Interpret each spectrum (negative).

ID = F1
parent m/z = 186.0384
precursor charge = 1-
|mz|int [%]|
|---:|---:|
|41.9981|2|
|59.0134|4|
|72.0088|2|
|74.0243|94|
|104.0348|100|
Likely formula C4H9NO3 ([M-H+HCOONa]-, ion C5H9NNaO5-). Another ion of the same compound would help confirm this. It comes off at 8.6 min. Energy setting: 35.
Annotated peaks: m/z 104.0348 C3H6NO3- loss of C2H3NaO2; m/z 74.0243 C2H4NO2-

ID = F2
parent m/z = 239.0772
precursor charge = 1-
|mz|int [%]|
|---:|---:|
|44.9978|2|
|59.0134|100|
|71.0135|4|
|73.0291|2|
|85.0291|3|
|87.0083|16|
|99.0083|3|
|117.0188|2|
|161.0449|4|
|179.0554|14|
Likely myo-Inositol, OC1C(O)C(O)C(O)C(O)C1O or a close isomer (C6H12O6, [M+CH3COO]-). Class: Organooxygen compounds. It comes off at 8.6 min. Energy setting: 35.
Annotated peaks: m/z 179.0554 C6H11O6- loss of C2H4O2; m/z 87.0083 C3H3O3-; m/z 59.0134 C2H3O2-
Chance of each structure for C6H12O6 [M+CH3COO]-: myo-Inositol, OC1C(O)C(O)C(O)C(O)C1O (71%); none of these (29%)

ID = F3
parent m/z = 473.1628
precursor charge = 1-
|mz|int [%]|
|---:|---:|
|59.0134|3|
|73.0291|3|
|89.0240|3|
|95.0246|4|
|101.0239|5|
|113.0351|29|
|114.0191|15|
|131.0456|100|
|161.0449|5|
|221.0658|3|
Fragments with one fitting formula: 161.0449 C6H9O5-, 114.0191 C4H4NO3-, 113.0351 C4H5N2O2-. No confident formula. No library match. It comes off at 8.6 min. Energy setting: 35.

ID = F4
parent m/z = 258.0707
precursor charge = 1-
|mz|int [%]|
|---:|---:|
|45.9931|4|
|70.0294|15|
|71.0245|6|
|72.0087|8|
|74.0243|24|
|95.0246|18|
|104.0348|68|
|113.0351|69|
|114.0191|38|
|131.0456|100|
Fragments with one fitting formula: 114.0191 C4H4NO3-, 113.0351 C4H5N2O2-, 104.0348 C3H6NO3-, 95.0246 C4H3N2O-, 74.0243 C2H4NO2-, 72.0087 C2H2NO2-, 71.0245 C2H3N2O-, 70.0294 C3H4NO-. Commonly read as 74.0243 (glycinate), though other structures fit. No confident formula. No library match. It comes off at 8.6 min. Energy setting: 35.

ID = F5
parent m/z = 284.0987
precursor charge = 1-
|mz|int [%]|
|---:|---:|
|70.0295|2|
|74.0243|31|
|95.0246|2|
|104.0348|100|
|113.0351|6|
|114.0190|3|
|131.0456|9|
Mass differences fit C6H12O6 to 104.0348. Tentative formulas, best first: C9H18NO9-, score 0.88. If C9H18NO9-: fragment formulas: 104.0348 C3H6NO3-, 74.0243 C2H4NO2-. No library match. It comes off at 8.6 min. Energy setting: 35.

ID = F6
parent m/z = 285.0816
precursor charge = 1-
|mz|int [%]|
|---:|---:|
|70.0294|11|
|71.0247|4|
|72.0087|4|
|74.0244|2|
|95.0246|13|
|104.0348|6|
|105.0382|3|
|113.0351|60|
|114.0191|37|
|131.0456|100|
Tentative composition C10H13N4O6-. It comes off at 8.6 min. Energy setting: 35.
Annotated peaks: m/z 131.0456 C4H7N2O3-; m/z 114.0191 C4H4NO3-; m/z 113.0351 C4H5N2O2-; m/z 104.0348 C3H6NO3-; m/z 95.0246 C4H3N2O-; m/z 72.0087 C2H2NO2-; m/z 70.0294 C3H4NO-

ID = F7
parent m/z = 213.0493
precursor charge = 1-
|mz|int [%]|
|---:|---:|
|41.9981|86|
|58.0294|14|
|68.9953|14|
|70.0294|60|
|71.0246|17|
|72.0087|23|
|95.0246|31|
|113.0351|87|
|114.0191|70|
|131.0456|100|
Likely formula C5H10N2O3 ([M-H+HCOONa]-, ion C6H10N2NaO5-). Another ion of the same compound would help confirm this. It comes off at 8.6 min. Energy setting: 35.
Annotated peaks: m/z 131.0456 C4H7N2O3- loss of C2H3NaO2; m/z 114.0191 C4H4NO3- loss of C2H6NNaO2; m/z 113.0351 C4H5N2O2-; m/z 95.0246 C4H3N2O-; m/z 72.0087 C2H2NO2-; m/z 71.0246 C2H3N2O-; m/z 70.0294 C3H4NO-; m/z 68.9953 CH2NaO2-; m/z 58.0294 C2H4NO-; m/z 41.9981 CNO-

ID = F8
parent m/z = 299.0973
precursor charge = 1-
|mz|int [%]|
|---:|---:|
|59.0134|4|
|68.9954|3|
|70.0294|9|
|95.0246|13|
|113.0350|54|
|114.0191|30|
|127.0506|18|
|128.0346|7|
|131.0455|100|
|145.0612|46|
Fragments with one fitting formula: 145.0612 C5H9N2O3-, 128.0346 C5H6NO3-, 127.0506 C5H7N2O2-, 114.0191 C4H4NO3-, 113.0350 C4H5N2O2-, 95.0246 C4H3N2O-, 70.0294 C3H4NO-. No confident formula. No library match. It comes off at 8.6 min. Energy setting: 35.

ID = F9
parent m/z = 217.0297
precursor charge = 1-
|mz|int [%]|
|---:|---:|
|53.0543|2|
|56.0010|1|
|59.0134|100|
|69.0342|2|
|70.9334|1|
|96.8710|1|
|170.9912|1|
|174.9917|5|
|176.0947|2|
Likely formula C5H13O7P ([M-H]-, ion C5H12O7P-). What was isolated is the M+2 isotope of that ion. It comes off at 8.6 min. Energy setting: 35.

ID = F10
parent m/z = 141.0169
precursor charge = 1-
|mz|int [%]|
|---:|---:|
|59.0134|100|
The ion is C4H6NaO4-. Another ion of the same compound would help confirm this. It comes off at 8.7 min. Energy setting: 35.
Annotated peaks: m/z 59.0134 C2H3O2- loss of C2H3NaO2

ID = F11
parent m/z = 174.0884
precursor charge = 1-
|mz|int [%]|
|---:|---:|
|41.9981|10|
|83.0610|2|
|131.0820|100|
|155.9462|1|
Likely Citrulline, NC(=O)NCCCC(N)C(=O)O (C6H13N3O3, [M-H]-). Class: Carboxylic acids and derivatives. It comes off at 8.7 min. Energy setting: 35.
Annotated peaks: m/z 131.0820 C5H11N2O2- loss of HNCO; m/z 41.9981 CNO- cyanate
Chance of each structure for C6H13N3O3 [M-H]-: Citrulline, NC(=O)NCCCC(N)C(=O)O (85%); none of these (15%)

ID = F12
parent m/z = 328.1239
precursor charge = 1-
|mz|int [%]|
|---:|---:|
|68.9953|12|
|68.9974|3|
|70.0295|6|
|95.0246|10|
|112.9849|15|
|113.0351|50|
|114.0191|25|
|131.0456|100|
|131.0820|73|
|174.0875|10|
Fragments with one fitting formula: 174.0875 C6H12N3O3-, 131.0820 C5H11N2O2-, 114.0191 C4H4NO3-, 113.0351 C4H5N2O2-, 95.0246 C4H3N2O-, 70.0295 C3H4NO-. No confident formula. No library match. It comes off at 8.7 min. Energy setting: 35.

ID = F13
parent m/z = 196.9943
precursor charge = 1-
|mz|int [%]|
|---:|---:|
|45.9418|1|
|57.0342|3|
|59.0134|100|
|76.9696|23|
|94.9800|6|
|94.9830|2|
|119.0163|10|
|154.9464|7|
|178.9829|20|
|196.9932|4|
Mass differences fit H2O to 178.9829. Tentative formulas, best first: C5H9O4S2-, score 0.72. If right, neutral C5H10O4S2, [M-H]-. If C5H9O4S2-: main product ions: 178.9829 C5H7O3S2-, 154.9464 C2H3O4S2-, 119.0163 C4H7O2S-, 94.9800 CH3O3S-, 76.9696 CHO2S-, 59.0134 C2H3O2-. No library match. It comes off at 8.7 min. Energy setting: 35.

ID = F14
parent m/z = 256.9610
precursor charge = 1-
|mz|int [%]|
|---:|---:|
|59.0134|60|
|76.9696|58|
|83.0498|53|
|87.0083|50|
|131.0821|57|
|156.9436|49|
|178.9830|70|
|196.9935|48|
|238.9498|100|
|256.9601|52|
Likely inorganic or metal-containing ion. A better scan would help confirm this. The spectrum may be mixed. It comes off at 8.8 min. Energy setting: 35.

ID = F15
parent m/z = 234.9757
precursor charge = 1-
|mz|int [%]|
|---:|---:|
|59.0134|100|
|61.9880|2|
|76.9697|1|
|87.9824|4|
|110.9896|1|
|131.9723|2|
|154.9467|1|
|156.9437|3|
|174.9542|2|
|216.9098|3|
Fragments with one fitting formula: 59.0134 C2H3O2-. Tentative formulas, best first: C6H4ClN2O6-, score 0.21. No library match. It comes off at 8.8 min. Energy setting: 35.

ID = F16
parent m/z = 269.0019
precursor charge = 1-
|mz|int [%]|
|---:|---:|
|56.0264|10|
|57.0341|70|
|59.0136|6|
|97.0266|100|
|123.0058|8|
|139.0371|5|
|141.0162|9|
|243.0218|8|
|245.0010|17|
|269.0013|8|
Fragments with one fitting formula: 59.0136 C2H3O2-, 57.0341 C3H5O-. No confident formula. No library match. It comes off at 8.8 min. Energy setting: 35.

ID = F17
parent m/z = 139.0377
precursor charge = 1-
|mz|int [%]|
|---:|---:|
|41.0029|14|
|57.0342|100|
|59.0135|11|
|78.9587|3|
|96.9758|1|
Tentative formulas, best first: C5H6F3O-, score 0.75. If right, neutral C5H7F3O, [M-H]-. If C5H6F3O-: assigned ions: 57.0342 C3H5O-, 41.0029 C2HO-. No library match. It comes off at 8.8 min. Energy setting: 35.

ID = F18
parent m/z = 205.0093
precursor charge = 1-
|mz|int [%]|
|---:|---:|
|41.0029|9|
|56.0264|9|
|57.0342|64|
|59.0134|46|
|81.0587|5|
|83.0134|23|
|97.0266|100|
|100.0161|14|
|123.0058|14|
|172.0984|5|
No confident formula. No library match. It comes off at 8.8 min. Energy setting: 35.

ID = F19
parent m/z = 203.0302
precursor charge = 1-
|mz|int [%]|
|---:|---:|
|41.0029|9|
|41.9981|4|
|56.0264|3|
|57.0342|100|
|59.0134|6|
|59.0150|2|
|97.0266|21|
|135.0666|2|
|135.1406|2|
Fragments with one fitting formula: 59.0134 C2H3O2-, 57.0342 C3H5O-, 41.0029 C2HO-. Tentative formulas, best first: C8H12O2PS-, score 0.28. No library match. It comes off at 8.8 min. Energy setting: 35.

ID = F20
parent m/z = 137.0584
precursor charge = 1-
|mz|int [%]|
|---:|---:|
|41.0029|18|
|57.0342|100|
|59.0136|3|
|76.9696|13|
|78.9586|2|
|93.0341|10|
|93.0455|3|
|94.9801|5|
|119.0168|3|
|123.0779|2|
Fragments with one fitting formula: 93.0341 C6H5O-, 57.0342 C3H5O-, 41.0029 C2HO-. No confident formula. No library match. It comes off at 8.8 min. Energy setting: 35.

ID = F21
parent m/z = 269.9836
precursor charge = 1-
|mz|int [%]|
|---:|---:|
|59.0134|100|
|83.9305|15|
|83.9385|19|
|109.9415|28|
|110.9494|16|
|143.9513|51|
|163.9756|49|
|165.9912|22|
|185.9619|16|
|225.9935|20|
Mass differences fit CO2 to 225.9935. Fragments with one fitting formula: 59.0134 C2H3O2-. No confident formula. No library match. It comes off at 8.8 min. Energy setting: 35.

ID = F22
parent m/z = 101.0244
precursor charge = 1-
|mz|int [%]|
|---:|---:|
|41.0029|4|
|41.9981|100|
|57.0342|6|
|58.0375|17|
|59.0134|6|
The ion is C4H5O3-. Much of the strong signal is not assigned to this ion. It comes off at 8.8 min. Energy setting: 35.

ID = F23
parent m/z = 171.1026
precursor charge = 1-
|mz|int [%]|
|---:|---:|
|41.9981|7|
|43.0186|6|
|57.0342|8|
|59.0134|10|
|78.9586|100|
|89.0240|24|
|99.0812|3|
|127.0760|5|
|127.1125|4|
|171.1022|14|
The ion is C9H15O3-. Much of the strong signal is not assigned to this ion. It comes off at 8.8 min. Energy setting: 35.

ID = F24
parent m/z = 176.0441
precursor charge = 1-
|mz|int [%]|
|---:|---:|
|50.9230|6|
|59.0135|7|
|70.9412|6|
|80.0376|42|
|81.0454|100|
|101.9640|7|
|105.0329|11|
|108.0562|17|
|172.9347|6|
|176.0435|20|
Likely histidine, NC(Cc1c[nH]cn1)C(=O)O (C6H9N3O2, [M+Na-2H]-). Class: Carboxylic acids and derivatives. Another ion of the same compound would help confirm this. It comes off at 8.9 min. Energy setting: 35.
Annotated peaks: m/z 176.0435 C6H7N3NaO2- (precursor); m/z 108.0562 C5H6N3- from *C(N)Cc1c[nH]cn1; m/z 105.0329 C5H3N3-•; m/z 81.0454 C4H5N2- from *Cc1c[nH]cn1; m/z 80.0376 C4H4N2-•; m/z 59.0135 C2H3O2- acetate or sugar cross-ring ion

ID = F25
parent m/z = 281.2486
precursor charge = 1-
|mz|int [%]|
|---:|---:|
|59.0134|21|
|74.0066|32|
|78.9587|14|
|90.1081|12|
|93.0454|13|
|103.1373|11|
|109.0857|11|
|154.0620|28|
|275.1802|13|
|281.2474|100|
Tentative composition C18H33O2-. A better scan would help confirm this. Much of the strong signal is not assigned to this ion. It comes off at 8.9 min. Energy setting: 35.

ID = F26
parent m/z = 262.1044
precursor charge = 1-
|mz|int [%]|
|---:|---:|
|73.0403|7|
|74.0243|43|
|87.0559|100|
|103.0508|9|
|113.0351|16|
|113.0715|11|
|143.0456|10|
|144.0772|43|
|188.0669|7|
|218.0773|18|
[M-H]- of C9H17N3O6; a weak lead is Ser-Gly-Thr, CC(O)C(NC(=O)CNC(=O)C(N)CO)C(=O)O or something close to it. Class: Polypeptides. It comes off at 8.9 min. Energy setting: 35.
Annotated peaks: m/z 218.0773 C7H12N3O5- loss of C2H4O; m/z 188.0669 C6H10N3O4- loss of C3H6O2; m/z 144.0772 C5H10N3O2-; m/z 143.0456 C5H7N2O3-; m/z 113.0715 C5H9N2O-; m/z 113.0351 C4H5N2O2-; m/z 103.0508 C3H7N2O2-; m/z 87.0559 C3H7N2O-; m/z 74.0243 C2H4NO2-; m/z 73.0403 C2H5N2O-
Chance of each structure for C9H17N3O6 [M-H]-: Ser-Gly-Thr, CC(O)C(NC(=O)CNC(=O)C(N)CO)C(=O)O (67%); none of these (33%)

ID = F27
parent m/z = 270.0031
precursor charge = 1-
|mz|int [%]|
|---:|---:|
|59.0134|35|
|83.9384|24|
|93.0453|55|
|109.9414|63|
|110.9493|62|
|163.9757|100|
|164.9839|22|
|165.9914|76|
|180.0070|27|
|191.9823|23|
Fragments with one fitting formula: 93.0453 C5H5N2-, 59.0134 C2H3O2-. No confident formula. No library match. It comes off at 8.9 min. Energy setting: 35.

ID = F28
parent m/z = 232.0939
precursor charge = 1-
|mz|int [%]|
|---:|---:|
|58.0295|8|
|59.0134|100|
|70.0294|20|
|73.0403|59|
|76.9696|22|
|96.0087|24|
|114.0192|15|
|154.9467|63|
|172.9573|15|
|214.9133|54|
Tentative composition C8H14N3O5-. It comes off at 8.9 min. Energy setting: 35.
Annotated peaks: m/z 114.0192 C4H4NO3-; m/z 96.0087 C4H2NO2-; m/z 73.0403 C2H5N2O-; m/z 70.0294 C3H4NO-; m/z 59.0134 C2H3O2-; m/z 58.0295 C2H4NO-
Chance of each structure for C8H15N3O5 [M-H]-: Thr-Asn, CC(O)C(N)C(=O)NC(CC(N)=O)C(=O)O (18%); none of these (82%)

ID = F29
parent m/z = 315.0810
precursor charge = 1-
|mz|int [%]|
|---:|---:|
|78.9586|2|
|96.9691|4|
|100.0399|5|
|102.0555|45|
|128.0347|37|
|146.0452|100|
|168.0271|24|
Tentative composition C10H16N2NaO8-. Another ion of the same compound would help confirm this. It comes off at 9.0 min. Energy setting: 35.
Annotated peaks: m/z 168.0271 C5H7NNaO4-; m/z 146.0452 C5H8NO4-; m/z 128.0347 C5H6NO3-; m/z 102.0555 C4H8NO2-; m/z 100.0399 C4H6NO2-

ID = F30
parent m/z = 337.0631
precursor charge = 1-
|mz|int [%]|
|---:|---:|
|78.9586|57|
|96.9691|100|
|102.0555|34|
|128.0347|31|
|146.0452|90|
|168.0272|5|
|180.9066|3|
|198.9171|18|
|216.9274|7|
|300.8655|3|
Fragments with one fitting formula: 146.0452 C5H8NO4-, 128.0347 C5H6NO3-, 102.0555 C4H8NO2-. No confident formula. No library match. It comes off at 9.0 min. Energy setting: 35.

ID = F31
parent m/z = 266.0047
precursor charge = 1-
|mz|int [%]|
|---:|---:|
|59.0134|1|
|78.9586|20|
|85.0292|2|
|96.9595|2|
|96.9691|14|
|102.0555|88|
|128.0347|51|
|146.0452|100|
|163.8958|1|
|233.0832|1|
Tentative composition C5H10NNaO8P-. Class: Carboxylic acids and derivatives. Another ion of the same compound would help confirm this. It comes off at 9.0 min. Energy setting: 35.
Annotated peaks: m/z 146.0452 C5H8NO4-; m/z 128.0347 C5H6NO3-; m/z 102.0555 C4H8NO2-; m/z 96.9691 H2O4P-; m/z 78.9586 O3P-

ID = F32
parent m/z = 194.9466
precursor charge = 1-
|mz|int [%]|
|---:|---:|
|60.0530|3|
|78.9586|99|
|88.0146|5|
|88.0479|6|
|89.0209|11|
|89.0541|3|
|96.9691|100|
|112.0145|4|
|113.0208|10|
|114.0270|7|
Likely inorganic or metal-containing ion. It comes off at 9.0 min. Energy setting: 35.

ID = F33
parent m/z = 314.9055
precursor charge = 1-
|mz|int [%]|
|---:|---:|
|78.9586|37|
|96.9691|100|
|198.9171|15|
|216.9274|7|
Likely inorganic or metal-containing ion. It comes off at 9.0 min. Energy setting: 35.

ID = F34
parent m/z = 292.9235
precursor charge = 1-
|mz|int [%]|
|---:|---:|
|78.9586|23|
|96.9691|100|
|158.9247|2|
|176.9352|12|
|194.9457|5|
Likely inorganic or metal-containing ion. It comes off at 9.0 min. Energy setting: 35.

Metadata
Organism: Homo sapiens
Mass spectrometer: Thermo Orbitrap Fusion Lumos Tribrid
Preparation in this study: Bone marrow serum, untargeted LC-MS on Orbitrap Fusion Lumos, HILIC and reversed-phase columns, positive and negative ionisation.
Sample: clinical group: leukemia, short-term responder to CD19 CAR T therapy; treatment: CD19 CAR T cell therapy; method: HILIC negative; material: bone marrow serum; time: day 28 after CAR T infusion
Study: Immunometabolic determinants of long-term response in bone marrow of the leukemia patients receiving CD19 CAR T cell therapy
